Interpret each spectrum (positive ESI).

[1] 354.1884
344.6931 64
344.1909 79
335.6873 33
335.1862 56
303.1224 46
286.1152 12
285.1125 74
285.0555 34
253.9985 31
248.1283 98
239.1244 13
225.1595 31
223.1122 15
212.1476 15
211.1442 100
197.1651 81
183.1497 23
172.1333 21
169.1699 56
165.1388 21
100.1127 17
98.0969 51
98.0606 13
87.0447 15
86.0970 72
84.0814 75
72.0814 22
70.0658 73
Small ions: 172.1333 C9H18NO2+, 169.1699 C10H21N2+, 165.1388 C10H17N2+, 98.0969 C6H12N+, 98.0606 C5H8NO+, 87.0447 C4H7O2+, 86.0970 C5H12N+, 84.0814 C5H10N+. Possible markers: 86.0970 (leucine or isoleucine immonium), 84.0814 (lysine or pipecolate immonium). No confident formula. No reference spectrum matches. Elutes at 519 s.

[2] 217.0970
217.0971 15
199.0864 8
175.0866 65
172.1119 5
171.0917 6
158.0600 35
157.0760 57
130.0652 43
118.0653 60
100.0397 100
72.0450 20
Likely N-Acetyl-beta-oxotryptamine, CC(=O)NCC(=O)c1c[nH]c2ccccc12 (C12H12N2O2, [M+H]+). Estimated probability 0.71. Elutes at 534 s.
Candidates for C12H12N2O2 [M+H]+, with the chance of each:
N-Acetyl-beta-oxotryptamine, CC(=O)NCC(=O)c1c[nH]c2ccccc12, p=0.71
N-[(1S)-1-(1H-indol-3-yl)-2-oxoethyl]acetamide, CC(=O)NC(C=O)c1c[nH]c2ccccc12, p=0.04
not listed, p=0.25
Assigned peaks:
217.0971 precursor
199.0864 C12H11N2O+ (H2O lost)
175.0866 C10H11N2O+ (C2H2O lost)
171.0917 C11H11N2+ (CH2O2 lost)
158.0600 C10H8NO+ (C2H5NO lost)
157.0760 C10H9N2+ (C2H4O2 lost)
130.0652 C9H8N+ indolylmethyl (quinolinium)
118.0653 C8H8N+ (C4H5NO2 lost)
100.0397 C4H6NO2+ (C8H7N lost)
72.0450 C3H6NO+ (C9H7NO lost)

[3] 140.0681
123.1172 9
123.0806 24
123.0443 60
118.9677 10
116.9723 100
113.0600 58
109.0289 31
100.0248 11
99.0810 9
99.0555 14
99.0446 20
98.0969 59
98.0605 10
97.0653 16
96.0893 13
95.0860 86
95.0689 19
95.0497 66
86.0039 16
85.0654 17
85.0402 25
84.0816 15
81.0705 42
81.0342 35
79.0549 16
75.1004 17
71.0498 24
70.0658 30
Small ions: 99.0555 C4H7N2O+, 98.0605 C5H8NO+, 85.0654 C5H9O+, 85.0402 C3H5N2O+. No confident formula. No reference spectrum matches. Elutes at 520 s.

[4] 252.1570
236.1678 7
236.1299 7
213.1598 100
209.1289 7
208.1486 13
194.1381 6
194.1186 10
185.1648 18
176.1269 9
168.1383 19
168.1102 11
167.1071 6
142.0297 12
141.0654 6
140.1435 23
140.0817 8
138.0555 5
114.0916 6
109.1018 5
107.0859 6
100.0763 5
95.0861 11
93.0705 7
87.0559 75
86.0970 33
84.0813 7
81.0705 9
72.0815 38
Composition C12H23NNaO3+; not identified further. This ion alone may not settle the call. Some main peaks are unassigned, so the spectrum may be mixed. Elutes at 543 s.

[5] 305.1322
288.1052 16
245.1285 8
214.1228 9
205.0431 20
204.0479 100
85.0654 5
Ion formula probably C16H21N2O2S+. Estimated probability 0.51. Elutes at 527 s.
Assigned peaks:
288.1052 C16H18NO2S+ (NH3 lost)
245.1285 C14H17N2O2+ (C2H4S lost)
214.1228 C14H16NO+ (C2H5NOS lost)
205.0431 C10H9N2OS+ (C6H12O lost)
204.0479 C11H10NOS+ (C5H11NO lost)
85.0654 C5H9O+

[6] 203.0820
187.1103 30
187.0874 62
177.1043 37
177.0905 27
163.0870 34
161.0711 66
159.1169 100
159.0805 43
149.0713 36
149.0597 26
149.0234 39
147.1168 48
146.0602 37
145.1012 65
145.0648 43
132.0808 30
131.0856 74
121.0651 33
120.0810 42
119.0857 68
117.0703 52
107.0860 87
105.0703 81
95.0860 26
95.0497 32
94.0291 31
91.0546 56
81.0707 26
Mass differences fit C2H2O to 161.0711. Small ions: 132.0808 C9H10N+, 131.0856 C10H11+, 121.0651 C8H9O+, 120.0810 C8H10N+, 119.0857 C9H11+, 117.0703 C9H9+, 107.0860 C8H11+, 105.0703 C8H9+, 95.0860 C7H11+, 95.0497 C6H7O+, 94.0291 C5H4NO+, 91.0546 C7H7+. Possible markers: 120.0810 (phenylalanine immonium), 91.0546 (benzyl or tropylium). No confident formula. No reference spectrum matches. Elutes at 530 s.

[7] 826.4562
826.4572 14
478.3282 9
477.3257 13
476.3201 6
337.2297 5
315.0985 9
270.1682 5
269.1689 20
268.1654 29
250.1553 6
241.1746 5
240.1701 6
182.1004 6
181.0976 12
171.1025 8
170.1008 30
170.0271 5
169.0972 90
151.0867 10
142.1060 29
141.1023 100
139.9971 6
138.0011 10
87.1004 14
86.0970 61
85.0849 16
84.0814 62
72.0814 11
Small ions: 169.0972 C8H13N2O2+, 151.0867 C8H11N2O+, 141.1023 C7H13N2O+, 86.0970 C5H12N+. Possible markers: 86.0970 (leucine or isoleucine immonium). No confident formula. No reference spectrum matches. Elutes at 540 s.

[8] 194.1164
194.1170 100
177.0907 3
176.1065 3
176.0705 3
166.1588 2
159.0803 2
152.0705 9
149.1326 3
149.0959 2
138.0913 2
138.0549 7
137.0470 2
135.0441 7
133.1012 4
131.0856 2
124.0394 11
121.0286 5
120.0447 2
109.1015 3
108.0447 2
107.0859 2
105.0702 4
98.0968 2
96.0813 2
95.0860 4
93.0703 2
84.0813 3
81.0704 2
Ion formula probably C11H16NO2+. Estimated probability 0.79. Elutes at 522 s.
Assigned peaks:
194.1170 precursor
177.0907 C11H13O2+ (NH3 lost)
176.1065 C11H14NO+ (H2O lost)
159.0803 C11H11O+ (H2O + NH3 lost)
152.0705 C8H10NO2+ (C3H6 lost)
149.0959 C10H13O+ (CH3NO lost)
138.0913 C8H12NO+ (C3H4O lost)
138.0549 C7H8NO2+ (C4H8 lost)
135.0441 C8H7O2+ (C3H9N lost)
133.1012 C10H13+ (CH3NO2 lost)
131.0856 C10H11+ (CH5NO2 lost)
124.0394 C6H6NO2+ (C5H10 lost)
121.0286 C7H5O2+ (C4H11N lost)
120.0447 C7H6NO+ (C4H10O lost)
109.1015 C8H13+ (C3H3NO2 lost)
108.0447 C6H6NO+ (C5H10O lost)
107.0859 C8H11+ (C3H5NO2 lost)
105.0702 C8H9+ (C3H7NO2 lost)
98.0968 C6H12N+ (C5H4O2 lost)
96.0813 C6H10N+ (C5H6O2 lost)
95.0860 C7H11+ (C4H5NO2 lost)
93.0703 C7H9+ (C4H7NO2 lost)
84.0813 C5H10N+ (C6H6O2 lost)
81.0704 C6H9+ (C5H7NO2 lost)

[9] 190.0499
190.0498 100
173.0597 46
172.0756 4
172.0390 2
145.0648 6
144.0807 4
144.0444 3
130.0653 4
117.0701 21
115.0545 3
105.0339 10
Composition C10H8NO3+; not identified further. Elutes at 539 s.

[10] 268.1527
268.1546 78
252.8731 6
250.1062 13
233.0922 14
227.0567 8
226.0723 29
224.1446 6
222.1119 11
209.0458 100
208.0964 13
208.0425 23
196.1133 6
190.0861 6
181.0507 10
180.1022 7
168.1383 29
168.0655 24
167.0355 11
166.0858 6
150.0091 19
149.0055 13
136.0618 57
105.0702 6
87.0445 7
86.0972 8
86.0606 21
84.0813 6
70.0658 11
Mass differences fit C2H6O to 222.1119. Small ions: 168.1383 C10H18NO+, 168.0655 C8H10NO3+, 136.0618 C5H6N5+, 105.0702 C8H9+, 87.0445 C4H7O2+, 86.0606 C4H8NO+, 84.0813 C5H10N+. Possible markers: 136.0618 (protonated adenine). No confident formula. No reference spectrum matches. Elutes at 518 s.

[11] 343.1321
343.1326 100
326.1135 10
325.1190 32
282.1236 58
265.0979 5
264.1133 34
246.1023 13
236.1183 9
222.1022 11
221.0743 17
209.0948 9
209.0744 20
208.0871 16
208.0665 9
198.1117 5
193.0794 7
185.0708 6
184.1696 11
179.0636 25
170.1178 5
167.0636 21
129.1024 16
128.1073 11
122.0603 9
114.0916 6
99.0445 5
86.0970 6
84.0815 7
Small ions: 170.1178 C9H16NO2+, 129.1024 C6H13N2O+, 128.1073 C7H14NO+, 122.0603 C7H8NO+, 114.0916 C6H12NO+, 99.0445 C5H7O2+, 86.0970 C5H12N+. No confident formula. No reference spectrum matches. Elutes at 541 s.

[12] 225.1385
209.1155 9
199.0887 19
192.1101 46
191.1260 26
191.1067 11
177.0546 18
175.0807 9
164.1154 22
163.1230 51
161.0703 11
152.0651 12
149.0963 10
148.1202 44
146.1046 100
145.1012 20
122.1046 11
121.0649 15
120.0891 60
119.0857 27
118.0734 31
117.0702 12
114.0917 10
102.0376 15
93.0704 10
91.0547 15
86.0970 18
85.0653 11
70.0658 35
Small ions: 145.1012 C11H13+, 119.0857 C9H11+, 117.0702 C9H9+, 93.0704 C7H9+, 91.0547 C7H7+, 86.0970 C5H12N+. Possible markers: 91.0547 (benzyl or tropylium), 86.0970 (leucine or isoleucine immonium). No confident formula. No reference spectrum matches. Elutes at 516 s.

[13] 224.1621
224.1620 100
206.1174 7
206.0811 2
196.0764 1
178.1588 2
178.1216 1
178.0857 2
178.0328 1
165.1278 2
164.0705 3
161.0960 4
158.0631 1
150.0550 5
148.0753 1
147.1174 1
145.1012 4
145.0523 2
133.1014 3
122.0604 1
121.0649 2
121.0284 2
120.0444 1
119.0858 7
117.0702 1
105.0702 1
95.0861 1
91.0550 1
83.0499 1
Mass differences fit C2H6O to 178.1216. No confident formula. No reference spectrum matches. Elutes at 543 s.

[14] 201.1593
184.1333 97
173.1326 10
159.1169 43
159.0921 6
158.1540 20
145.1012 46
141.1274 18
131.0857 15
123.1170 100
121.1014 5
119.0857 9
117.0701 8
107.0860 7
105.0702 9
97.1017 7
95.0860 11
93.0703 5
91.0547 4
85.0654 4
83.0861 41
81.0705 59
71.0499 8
Mass differences fit NH3 to 184.1333, HNCO to 158.1540. Small ions: 158.1540 C9H20NO+, 141.1274 C9H17O+, 123.1170 C9H15+, 97.1017 C7H13+, 95.0860 C7H11+, 83.0861 C6H11+, 81.0705 C6H9+. No confident formula. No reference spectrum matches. Elutes at 537 s.

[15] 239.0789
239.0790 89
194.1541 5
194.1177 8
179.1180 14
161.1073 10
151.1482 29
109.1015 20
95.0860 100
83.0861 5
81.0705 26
Composition C12H12N2NaO2+; not identified further. This ion alone may not settle the call. Elutes at 535 s.

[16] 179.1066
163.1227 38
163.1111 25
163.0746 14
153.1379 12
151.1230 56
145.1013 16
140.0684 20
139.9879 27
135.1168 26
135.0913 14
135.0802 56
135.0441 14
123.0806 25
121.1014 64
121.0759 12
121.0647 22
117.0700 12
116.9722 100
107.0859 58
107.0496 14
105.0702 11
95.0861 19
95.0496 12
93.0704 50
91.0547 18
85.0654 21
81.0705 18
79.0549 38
Composition C11H15O2+; not identified further. Estimated probability 0.96. Elutes at 545 s.
Assigned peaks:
135.1168 C10H15+ (CO2 lost)
135.0802 C9H11O+ (C2H4O lost)
135.0441 C8H7O2+ (C3H8 lost)
123.0806 C8H11O+ (C3H4O lost)
121.1014 C9H13+ (C2H2O2 lost)
121.0647 C8H9O+ (C3H6O lost)
117.0700 C9H9+ (C2H6O2 lost)
107.0859 C8H11+ (C3H4O2 lost)
107.0496 C7H7O+ (C4H8O lost)
105.0702 C8H9+ (C3H6O2 lost)
95.0861 C7H11+ (C4H4O2 lost)
95.0496 C6H7O+ (C5H8O lost)
93.0704 C7H9+ (C4H6O2 lost)
91.0547 C7H7+ (C4H8O2 lost)
85.0654 C5H9O+ (C6H6O lost)
81.0705 C6H9+ (C5H6O2 lost)
79.0549 C6H7+ (C5H8O2 lost)

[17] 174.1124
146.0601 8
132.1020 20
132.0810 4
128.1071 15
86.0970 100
[M+H]+ of C8H15NO3; a weak lead is N-acetyl-l-leucine, CC(=O)NC(CC(C)C)C(=O)O or something close to it. Estimated probability 0.62. Elutes at 530 s.
Candidates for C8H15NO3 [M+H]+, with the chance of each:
N-acetyl-l-leucine, CC(=O)NC(CC(C)C)C(=O)O, p=0.62
N-Acetyl-allo-isoleucine, CCC(C)C(NC(C)=O)C(=O)O, p=0.06
N-acetyl-d-norleucine, CCCCC(NC(C)=O)C(=O)O, p=0.06
not listed, p=0.26
Assigned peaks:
132.1020 C6H14NO2+ (C2H2O lost)
128.1071 C7H14NO+ (CH2O2 lost)
86.0970 C5H12N+ (C3H4O3 lost)

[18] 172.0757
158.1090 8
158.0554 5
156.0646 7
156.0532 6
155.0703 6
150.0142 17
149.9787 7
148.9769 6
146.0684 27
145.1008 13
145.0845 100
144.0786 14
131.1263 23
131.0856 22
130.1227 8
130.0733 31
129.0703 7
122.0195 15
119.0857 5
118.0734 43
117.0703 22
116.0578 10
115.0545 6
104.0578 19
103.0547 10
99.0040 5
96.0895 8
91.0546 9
Ion formula probably C11H10NO+. This ion alone may not settle the call. Some main peaks are unassigned, so the spectrum may be mixed. Elutes at 533 s.

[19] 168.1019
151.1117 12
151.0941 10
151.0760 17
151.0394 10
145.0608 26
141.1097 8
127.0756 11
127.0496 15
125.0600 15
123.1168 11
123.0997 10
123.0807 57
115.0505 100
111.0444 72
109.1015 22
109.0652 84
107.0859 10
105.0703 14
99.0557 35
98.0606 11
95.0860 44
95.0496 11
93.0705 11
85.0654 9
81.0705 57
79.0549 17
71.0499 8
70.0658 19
Composition C9H14NO2+; not identified further. Estimated probability 1.00. Elutes at 520 s.
Assigned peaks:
151.0760 C9H11O2+ (NH3 lost)
127.0756 C7H11O2+ (C2H3N lost)
125.0600 C7H9O2+ (C2H5N lost)
123.0807 C8H11O+ (CH3NO lost)
111.0444 C6H7O2+ (C3H7N lost)
109.1015 C8H13+ (CHNO2 lost)
109.0652 C7H9O+ (C2H5NO lost)
107.0859 C8H11+ (CH3NO2 lost)
105.0703 C8H9+ (CH5NO2 lost)
98.0606 C5H8NO+ (C4H6O lost)
95.0860 C7H11+ (C2H3NO2 lost)
95.0496 C6H7O+ (C3H7NO lost)
93.0705 C7H9+ (C2H5NO2 lost)
85.0654 C5H9O+ (C4H5NO lost)
81.0705 C6H9+ (C3H5NO2 lost)
79.0549 C6H7+ (C3H7NO2 lost)
71.0499 C4H7O+ (C5H7NO lost)
70.0658 C4H8N+ (C5H6O2 lost)

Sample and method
Organism: Streptomyces scabiei
Acquired on: Q Exactive
Study design: Streptomyces scabiei 87.22 was grown on three media (modified MYM, YMS and OBA) and extracted with ethyl acetate. Medium-only controls were run alongside cultures to separate strain metabolites from medium background.
Extract: ethyl acetate
Medium: modified YMS agar
Strain: 87.22
Genotype: wild type
Dataset: Streptomyces scabiei 87.22 MYMm/YMSm/OBA positive and negative ionization mode
Keywords: plant pathogen Streptomyces scabiei
